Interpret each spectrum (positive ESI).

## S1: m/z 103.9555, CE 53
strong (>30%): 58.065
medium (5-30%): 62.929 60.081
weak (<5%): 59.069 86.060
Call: No confident formula. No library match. The spectrum may be mixed. RT 817 s.

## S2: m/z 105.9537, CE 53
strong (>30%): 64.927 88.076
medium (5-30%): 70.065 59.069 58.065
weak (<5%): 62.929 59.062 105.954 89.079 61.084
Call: No confident formula. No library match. RT 817 s.

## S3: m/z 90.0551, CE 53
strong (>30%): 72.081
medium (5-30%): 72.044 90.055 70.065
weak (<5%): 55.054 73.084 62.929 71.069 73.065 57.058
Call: Ion formula C3H8NO2+; adduct and structure open. Much of the strong signal is not assigned to this ion. RT 818 s.

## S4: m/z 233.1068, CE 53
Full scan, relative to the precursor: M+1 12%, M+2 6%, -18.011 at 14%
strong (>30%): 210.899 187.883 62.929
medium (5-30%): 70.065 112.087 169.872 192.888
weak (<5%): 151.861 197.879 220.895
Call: Fragments with one fitting formula: 112.087 C5H10N3+, 70.065 C4H8N+. Possible markers: 70.065 (proline immonium). No confident formula. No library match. RT 818 s.

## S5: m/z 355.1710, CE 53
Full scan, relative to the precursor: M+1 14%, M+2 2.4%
strong (>30%): 274.092 [C11H16NO7+ (C2H11NO2 lost)] 292.103 [C11H18NO8+ (C2H9NO lost)]
medium (5-30%): 121.029 [C7H5O2+] 310.113 [C11H20NO9+ (C2H7N lost)] 167.034 [C8H7O4+] 197.045 249.185 275.095 161.096 [C11H13O+] 60.045 [C2H6NO+]
Call: C13H27N2O9+; most likely C13H23NO9 as [M+NH4]+. No structure assigned. Class: Organooxygen compounds. RT 819 s.
Chance of each structure for C13H23NO9 [M+NH4]+: CCOC1(C(=O)O)CC(O)C(NC(C)=O)C(C(O)C(O)CO)O1: 52%; CCOC(C(O)CO)C1OC(O)(C(=O)O)CC(O)C1NC(C)=O: 4%; other: 44%

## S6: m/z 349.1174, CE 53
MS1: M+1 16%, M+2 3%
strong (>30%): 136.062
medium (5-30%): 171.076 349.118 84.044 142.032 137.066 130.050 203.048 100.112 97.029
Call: Fragments with one fitting formula: 171.076 C7H11N2O3+, 136.062 C5H6N5+, 130.050 C5H8NO3+, 100.112 C6H14N+, 97.029 C5H5O2+, 84.044 C4H6NO+. Possible markers: 136.062 (protonated adenine), 84.044 (glutamate or glutamine fragment). Ranked ion formulas (unconfirmed): C14H18N6O3P+ 0.17. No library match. RT 819 s.

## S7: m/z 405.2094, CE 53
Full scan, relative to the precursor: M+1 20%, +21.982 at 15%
strong (>30%): 405.209 [C15H29N6O7+ (precursor)] 70.065 [C4H8N+]
medium (5-30%): 212.095 [C13H12N2O+•] 74.060 [C3H8NO+] 175.119 [C6H15N4O2+] 60.045 [C2H6NO+] 95.061 [C5H7N2+] 158.092 [C6H12N3O2+] 92.058 56.050 [C3H6N+]
Call: Best ion formula, uncertain: C15H29N6O7+. This spectrum alone may not be enough to confirm it. RT 820 s.

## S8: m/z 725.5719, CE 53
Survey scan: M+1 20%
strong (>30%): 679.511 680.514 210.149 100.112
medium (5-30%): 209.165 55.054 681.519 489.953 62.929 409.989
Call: Losses from the precursor: C2H7N to 680.514. Fragments with one fitting formula: 100.112 C6H14N+, 55.054 C4H7+. No confident formula. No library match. RT 821 s.

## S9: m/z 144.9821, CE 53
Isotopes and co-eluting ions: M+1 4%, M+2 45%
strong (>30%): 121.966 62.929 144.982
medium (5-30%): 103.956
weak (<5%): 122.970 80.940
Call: Reads as inorganic or metal-containing ion. RT 821 s.

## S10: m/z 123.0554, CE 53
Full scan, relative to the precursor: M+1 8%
strong (>30%): 123.055 [C6H7N2O+ (precursor)] 80.050 [C5H6N+ (HNCO lost)] 62.929
medium (5-30%): 64.927 96.045 [C5H6NO+ (HCN lost)] 95.061 [C5H7N2+ (CO lost)]
weak (<5%): 83.061 80.931 82.928 78.034 [C5H4N+ (CH3NO lost)]
Call: Likely Nicotinamide, NC(=O)c1cccnc1 or a close isomer (C6H6N2O, [M+H]+). RT 822 s.
Chance of each structure for C6H6N2O [M+H]+: Nicotinamide, NC(=O)c1cccnc1: 42%; 4H-pyridine-4-carboxamide, NC(=O)C1C=C=NC=C1: 5%; other: 53%

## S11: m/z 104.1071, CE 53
strong (>30%): 104.107 [C5H14NO+ (precursor)] 62.929 58.065 [C3H8N+ (C2H6O lost)]
medium (5-30%): 60.081 [C3H10N+ (C2H4O lost)]
weak (<5%): 86.060 59.069 57.034 61.084 59.073
Call: Ion formula C5H14NO+; adduct and structure open. Possibly formed in the source. The spectrum may be mixed. RT 822 s.

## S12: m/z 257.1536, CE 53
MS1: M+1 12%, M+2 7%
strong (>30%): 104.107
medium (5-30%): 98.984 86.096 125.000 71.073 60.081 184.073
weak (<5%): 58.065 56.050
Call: Fragments with one fitting formula: 104.107 C5H14NO+, 86.096 C5H12N+, 60.081 C3H10N+. Possible markers: 104.107 (choline). No confident formula. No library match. RT 822 s.

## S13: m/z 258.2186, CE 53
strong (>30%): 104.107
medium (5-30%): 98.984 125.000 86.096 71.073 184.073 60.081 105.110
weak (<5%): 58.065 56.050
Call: Fragments with one fitting formula: 104.107 C5H14NO+, 86.096 C5H12N+, 60.081 C3H10N+. Possible markers: 104.107 (choline). No confident formula. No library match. The spectrum may be mixed. RT 823 s.

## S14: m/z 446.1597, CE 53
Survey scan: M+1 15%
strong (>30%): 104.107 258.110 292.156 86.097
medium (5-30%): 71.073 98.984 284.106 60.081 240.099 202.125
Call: Losses from the precursor: C6H10O5 to 284.106. Fragments with one fitting formula: 104.107 C5H14NO+, 86.097 C5H12N+, 60.081 C3H10N+. Possible markers: 104.107 (choline). No confident formula. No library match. RT 824 s.

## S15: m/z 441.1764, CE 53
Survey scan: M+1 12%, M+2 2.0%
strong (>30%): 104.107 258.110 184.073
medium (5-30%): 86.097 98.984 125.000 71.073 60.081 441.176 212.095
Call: Fragments with one fitting formula: 104.107 C5H14NO+, 86.097 C5H12N+, 60.081 C3H10N+. Possible markers: 104.107 (choline). No confident formula. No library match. RT 824 s.

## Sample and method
MS platform: Thermo Q Exactive Orbitrap
Run details: method: MS/MS positive mode; run type: pooled QC; material: Cultured cells; chromatography: HILIC; SeQuant ZIC-pHILIC (150 x 4.2 mm, 5 um)
Data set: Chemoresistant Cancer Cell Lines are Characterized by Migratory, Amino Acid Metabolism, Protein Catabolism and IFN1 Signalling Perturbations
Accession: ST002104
